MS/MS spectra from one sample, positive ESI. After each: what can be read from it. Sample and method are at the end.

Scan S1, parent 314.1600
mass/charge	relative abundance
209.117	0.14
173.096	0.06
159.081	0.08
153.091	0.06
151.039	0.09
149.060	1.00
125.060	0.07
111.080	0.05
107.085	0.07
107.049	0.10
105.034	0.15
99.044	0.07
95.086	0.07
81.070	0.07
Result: Ion formula probably C15H24NO6+. Estimated probability 0.85. It comes off at 2.7 min.
Annotated peaks: 209.117 = C12H17O3+ | 173.096 = C12H13O+ | 159.081 = C11H11O+ | 153.091 = C9H13O2+ | 151.039 = C8H7O3+ | 149.060 = C9H9O2+ | 125.060 = C7H9O2+ | 111.080 = C7H11O+ | 107.085 = C8H11+ | 107.049 = C7H7O+ | 105.034 = C7H5O+ | 99.044 = C5H7O2+ | 95.086 = C7H11+ | 81.070 = C6H9+

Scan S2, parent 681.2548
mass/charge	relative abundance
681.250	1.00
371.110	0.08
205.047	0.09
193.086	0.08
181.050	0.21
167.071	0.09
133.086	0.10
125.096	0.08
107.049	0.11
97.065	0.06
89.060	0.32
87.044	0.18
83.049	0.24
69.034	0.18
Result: Likely formula C34H42O13 ([M+Na]+, ion C34H42NaO13+). Another ion of the same compound would help confirm this. Estimated probability 0.73. It comes off at 2.6 min.
Annotated peaks: 681.250 = precursor | 371.110 = C18H20NaO7+ | 205.047 = C9H10NaO4+ | 193.086 = C11H13O3+ | 181.050 = C9H9O4+ | 167.071 = C9H11O3+ | 133.086 = C6H13O3+ | 125.096 = C8H13O+ | 107.049 = C7H7O+ | 97.065 = C6H9O+ | 89.060 = C4H9O2+ | 87.044 = C4H7O2+ | 83.049 = C5H7O+ | 69.034 = C4H5O+

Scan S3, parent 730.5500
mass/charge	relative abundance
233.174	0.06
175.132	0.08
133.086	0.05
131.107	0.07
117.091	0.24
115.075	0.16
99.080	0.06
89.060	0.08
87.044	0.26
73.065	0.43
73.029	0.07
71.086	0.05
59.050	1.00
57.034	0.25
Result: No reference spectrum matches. Candidate ion formulas, none certain: C40H76NO10+, score 0.12. Low-mass fragments fit 131.107 C7H15O2+, 89.060 C4H9O2+, 87.044 C4H7O2+, 73.065 C4H9O+, 73.029 C3H5O2+, 71.086 C5H11+, 59.050 C3H7O+, 57.034 C3H5O+. It comes off at 6.1 min.

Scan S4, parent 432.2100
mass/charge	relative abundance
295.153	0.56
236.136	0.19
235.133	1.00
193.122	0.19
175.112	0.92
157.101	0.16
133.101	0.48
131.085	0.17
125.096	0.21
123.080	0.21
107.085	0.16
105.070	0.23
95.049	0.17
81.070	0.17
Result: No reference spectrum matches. No confident formula. Low-mass fragments fit 157.101 C12H13+, 133.101 C10H13+, 131.085 C10H11+, 107.085 C8H11+, 105.070 C8H9+, 81.070 C6H9+. It comes off at 3.2 min.

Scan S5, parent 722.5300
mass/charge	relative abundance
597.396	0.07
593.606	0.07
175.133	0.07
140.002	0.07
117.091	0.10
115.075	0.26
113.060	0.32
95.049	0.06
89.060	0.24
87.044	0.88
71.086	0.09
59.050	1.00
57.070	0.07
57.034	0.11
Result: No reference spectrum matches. Candidate ion formulas, none certain: C40H72N3O8+, score 0.09. Low-mass fragments fit 95.049 C6H7O+, 89.060 C4H9O2+, 87.044 C4H7O2+, 71.086 C5H11+, 59.050 C3H7O+, 57.070 C4H9+, 57.034 C3H5O+. It comes off at 5.9 min.

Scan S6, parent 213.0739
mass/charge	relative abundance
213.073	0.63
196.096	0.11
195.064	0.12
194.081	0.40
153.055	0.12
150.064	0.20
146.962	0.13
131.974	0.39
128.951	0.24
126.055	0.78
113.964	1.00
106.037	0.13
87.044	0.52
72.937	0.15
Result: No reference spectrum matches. No confident formula. Mass differences fit H2O to 195.064. Low-mass fragments fit 87.044 C4H7O2+. It comes off at 0.4 min.

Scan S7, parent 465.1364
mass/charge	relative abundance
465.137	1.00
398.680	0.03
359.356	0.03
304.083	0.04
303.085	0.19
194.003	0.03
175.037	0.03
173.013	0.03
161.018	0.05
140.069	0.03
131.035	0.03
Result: Ion formula probably C20H26NaO11+. Estimated probability 0.72. It comes off at 0.5 min.
Chance of each structure for C20H26O11 [M+Na]+: COc1cc(C2OCC3C(=O)OCC32)cc(OC)c1OC1OC(CO)C(O)C(O)C1O: 0.13 | other: 0.87
Annotated peaks: 465.137 = precursor | 303.085 = C14H16NaO6+ | 175.037 = C8H8NaO3+ | 131.035 = C5H7O4+

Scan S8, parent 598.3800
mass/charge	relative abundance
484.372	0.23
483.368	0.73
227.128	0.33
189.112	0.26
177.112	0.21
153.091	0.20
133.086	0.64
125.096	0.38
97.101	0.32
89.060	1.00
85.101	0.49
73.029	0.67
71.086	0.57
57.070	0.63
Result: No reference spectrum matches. No confident formula. Low-mass fragments fit 97.101 C7H13+, 89.060 C4H9O2+, 85.101 C6H13+, 73.029 C3H5O2+, 71.086 C5H11+, 57.070 C4H9+. It comes off at 5.0 min.

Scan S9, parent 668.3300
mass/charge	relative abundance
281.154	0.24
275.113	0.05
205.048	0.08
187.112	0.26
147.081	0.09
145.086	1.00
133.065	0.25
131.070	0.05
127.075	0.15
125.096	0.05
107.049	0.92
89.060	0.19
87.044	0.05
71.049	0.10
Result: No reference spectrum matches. No confident formula. Low-mass fragments fit 89.060 C4H9O2+, 87.044 C4H7O2+. It comes off at 2.9 min.

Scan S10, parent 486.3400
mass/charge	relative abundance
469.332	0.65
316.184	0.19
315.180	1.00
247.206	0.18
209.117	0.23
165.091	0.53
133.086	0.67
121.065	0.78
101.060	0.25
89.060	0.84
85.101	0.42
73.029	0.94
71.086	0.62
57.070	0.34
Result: Likely formula C26H44O7 ([M+NH4]+, ion C26H48NO7+). Estimated probability 0.78. It comes off at 4.9 min.
Annotated peaks: 315.180 = C16H27O6+ | 247.206 = C17H27O+ | 209.117 = C12H17O3+ | 165.091 = C10H13O2+ | 121.065 = C8H9O+ | 101.060 = C5H9O2+ | 85.101 = C6H13+ | 73.029 = C3H5O2+ | 71.086 = C5H11+ | 57.070 = C4H9+

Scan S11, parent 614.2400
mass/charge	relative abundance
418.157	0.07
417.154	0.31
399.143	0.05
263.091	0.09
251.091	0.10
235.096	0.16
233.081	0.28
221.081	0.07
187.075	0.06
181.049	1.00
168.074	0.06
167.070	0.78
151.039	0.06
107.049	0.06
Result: Ion formula probably C28H40NO14+. This scan alone may not settle the call. Estimated probability 0.63. It comes off at 2.1 min.
Annotated peaks: 417.154 = C22H25O8+ | 263.091 = C14H15O5+ | 251.091 = C13H15O5+ | 235.096 = C13H15O4+ | 233.081 = C13H13O4+ | 221.081 = C12H13O4+ | 187.075 = C12H11O2+ | 181.049 = C9H9O4+ | 167.070 = C9H11O3+ | 151.039 = C8H7O3+ | 107.049 = C7H7O+

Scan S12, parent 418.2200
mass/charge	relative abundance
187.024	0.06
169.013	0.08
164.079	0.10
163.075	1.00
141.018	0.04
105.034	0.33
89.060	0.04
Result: Likely formula C23H28O6 ([M+NH4]+, ion C23H32NO6+). Likely class: Benzene and substituted derivatives. Estimated probability 0.87. It comes off at 4.5 min.
Chance of each structure for C23H28O6 [M+NH4]+: 2-[2-(2-benzoyloxypropoxy)propoxy]propyl benzoate, CC(COC(=O)c1ccccc1)OCC(C)OCC(C)OC(=O)c1ccccc1: 0.49 | 3-[3-(3-benzoyloxypropoxy)propoxy]propyl benzoate, O=C(OCCCOCCCOCCCOC(=O)c1ccccc1)c1ccccc1: 0.06 | CC(COC(=O)c1ccccc1)OCC(C)OC(C)COC(=O)c1ccccc1 (in silico): 0.03 | other: 0.42
Annotated peaks: 187.024 = C7H7O6+ | 169.013 = C7H5O5+ | 163.075 = C10H11O2+ | 141.018 = C6H5O4+ | 105.034 = C7H5O+

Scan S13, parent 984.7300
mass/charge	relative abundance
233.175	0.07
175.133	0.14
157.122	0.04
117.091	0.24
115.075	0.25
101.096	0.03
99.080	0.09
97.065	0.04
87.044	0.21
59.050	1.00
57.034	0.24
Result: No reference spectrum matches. No confident formula. Low-mass fragments fit 87.044 C4H7O2+, 59.050 C3H7O+, 57.034 C3H5O+. It comes off at 7.4 min.

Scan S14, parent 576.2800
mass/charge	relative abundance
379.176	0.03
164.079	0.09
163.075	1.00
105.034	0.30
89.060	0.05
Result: Likely formula C30H38O10 ([M+NH4]+, ion C30H42NO10+). This scan alone may not settle the call. Estimated probability 0.82. It comes off at 4.6 min.
Annotated peaks: 163.075 = C10H11O2+ | 105.034 = C7H5O+ | 89.060 = C4H9O2+

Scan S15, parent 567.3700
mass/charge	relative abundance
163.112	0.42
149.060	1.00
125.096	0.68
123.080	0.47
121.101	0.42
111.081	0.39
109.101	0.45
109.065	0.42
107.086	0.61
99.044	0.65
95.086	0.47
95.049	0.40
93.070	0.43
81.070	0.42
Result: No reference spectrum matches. Candidate ion formulas, none certain: C35H51O6+, score 0.23. Low-mass fragments fit 125.096 C8H13O+, 121.101 C9H13+, 111.081 C7H11O+, 109.101 C8H13+, 109.065 C7H9O+, 107.086 C8H11+, 95.086 C7H11+, 93.070 C7H9+, 81.070 C6H9+. It comes off at 3.9 min.

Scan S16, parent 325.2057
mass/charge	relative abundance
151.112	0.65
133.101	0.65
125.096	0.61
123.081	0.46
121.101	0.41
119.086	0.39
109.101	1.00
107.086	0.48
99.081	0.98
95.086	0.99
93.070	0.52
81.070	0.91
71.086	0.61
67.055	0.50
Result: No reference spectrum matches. Candidate ion formulas, none certain: C15H33O5S+, score 0.17. Low-mass fragments fit 133.101 C10H13+, 121.101 C9H13+, 119.086 C9H11+, 109.101 C8H13+, 107.086 C8H11+, 95.086 C7H11+, 93.070 C7H9+, 81.070 C6H9+, 71.086 C5H11+, 67.055 C5H7+. It comes off at 3.8 min.

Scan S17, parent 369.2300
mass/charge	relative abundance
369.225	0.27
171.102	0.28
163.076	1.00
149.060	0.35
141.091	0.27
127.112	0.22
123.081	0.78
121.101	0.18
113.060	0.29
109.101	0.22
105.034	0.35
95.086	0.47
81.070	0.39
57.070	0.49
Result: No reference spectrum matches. No confident formula. Low-mass fragments fit 121.101 C9H13+, 109.101 C8H13+, 95.086 C7H11+, 81.070 C6H9+, 57.070 C4H9+. It comes off at 3.8 min.

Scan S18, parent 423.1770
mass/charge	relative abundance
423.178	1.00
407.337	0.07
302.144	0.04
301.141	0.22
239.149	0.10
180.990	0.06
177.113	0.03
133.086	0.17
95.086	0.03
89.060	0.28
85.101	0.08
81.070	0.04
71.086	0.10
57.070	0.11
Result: Likely formula C23H28O6 ([M+Na]+, ion C23H28NaO6+). Likely class: Benzene and substituted derivatives. Another ion of the same compound would help confirm this. Estimated probability 0.81. It comes off at 4.5 min.
Annotated peaks: 423.178 = precursor | 301.141 = C16H22NaO4+ | 95.086 = C7H11+ | 85.101 = C6H13+ | 81.070 = C6H9+ | 71.086 = C5H11+ | 57.070 = C4H9+

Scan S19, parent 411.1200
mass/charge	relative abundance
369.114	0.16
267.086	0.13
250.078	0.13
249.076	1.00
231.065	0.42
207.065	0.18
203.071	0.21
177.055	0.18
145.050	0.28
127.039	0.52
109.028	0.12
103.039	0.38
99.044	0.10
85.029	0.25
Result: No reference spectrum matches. Candidate ion formulas, none certain: C21H19N2O7+, score 0.13; C24H20NaO5+, score 0.10; C26H19O5+, score 0.09. Low-mass fragments fit 103.039 C4H7O3+, 85.029 C4H5O2+. It comes off at 1.7 min.

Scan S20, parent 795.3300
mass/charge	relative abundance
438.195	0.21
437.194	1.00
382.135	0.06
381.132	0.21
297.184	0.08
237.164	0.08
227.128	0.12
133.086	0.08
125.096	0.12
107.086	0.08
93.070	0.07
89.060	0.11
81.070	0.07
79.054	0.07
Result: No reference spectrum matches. No confident formula. Low-mass fragments fit 125.096 C8H13O+, 107.086 C8H11+, 93.070 C7H9+, 89.060 C4H9O2+, 81.070 C6H9+, 79.054 C6H7+. It comes off at 3.7 min.

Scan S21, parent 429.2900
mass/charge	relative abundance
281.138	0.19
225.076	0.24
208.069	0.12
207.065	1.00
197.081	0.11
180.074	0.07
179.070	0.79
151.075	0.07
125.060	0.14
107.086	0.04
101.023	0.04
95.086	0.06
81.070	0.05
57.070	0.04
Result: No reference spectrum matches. No confident formula. Low-mass fragments fit 95.086 C7H11+, 81.070 C6H9+. It comes off at 4.8 min.

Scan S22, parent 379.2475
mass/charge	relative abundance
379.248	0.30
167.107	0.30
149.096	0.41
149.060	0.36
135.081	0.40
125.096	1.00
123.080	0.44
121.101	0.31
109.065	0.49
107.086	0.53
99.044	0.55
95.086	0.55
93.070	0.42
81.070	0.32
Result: Likely formula C22H34O5 ([M+H]+, ion C22H35O5+). Estimated probability 0.86. It comes off at 2.9 min.
Annotated peaks: 379.248 = precursor | 167.107 = C10H15O2+ | 149.096 = C10H13O+ | 149.060 = C9H9O2+ | 135.081 = C9H11O+ | 125.096 = C8H13O+ | 123.080 = C8H11O+ | 121.101 = C9H13+ | 109.065 = C7H9O+ | 107.086 = C8H11+ | 99.044 = C5H7O2+ | 95.086 = C7H11+ | 93.070 = C7H9+ | 81.070 = C6H9+

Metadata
Source: Homo sapiens
Mass spectrometer: Q Exactive
Study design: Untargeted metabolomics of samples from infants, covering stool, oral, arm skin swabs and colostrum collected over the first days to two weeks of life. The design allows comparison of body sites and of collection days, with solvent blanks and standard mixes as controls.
Material: arm skin swab
Time: day 6
Extract: ethanol-water (9:1)
Method: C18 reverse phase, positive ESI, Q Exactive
Keywords: SEED, untargeted metabolomics, fecal
Accession: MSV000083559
